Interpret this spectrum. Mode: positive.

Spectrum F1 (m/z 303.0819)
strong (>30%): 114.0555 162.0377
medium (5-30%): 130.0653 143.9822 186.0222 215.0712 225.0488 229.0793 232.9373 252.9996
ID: Neutral losses: C2H2O3 to 229.0793. Formula candidates: C15H15N2O3S+ (score 0.85, explains 81%). The first would be C15H14N2O3S as [M+H]+. Under C15H15N2O3S+: peaks explained: 229.0793 C13H13N2S+, 225.0488 C13H9N2S+, 215.0712 C13H11O3+, 186.0222 C7H8NO3S+, 162.0377 C9H8NS+, 130.0653 C9H8N+, 114.0555 C5H8NO2+. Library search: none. tR 35.2 min.

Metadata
Organism or sample type: Streptomyces coelicolor
Acquired on: Diones UltiMate 3000
Preparation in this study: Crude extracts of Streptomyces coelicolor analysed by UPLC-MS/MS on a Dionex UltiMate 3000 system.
Title: Streptomyces data August 2019
Keywords: Streptomyces
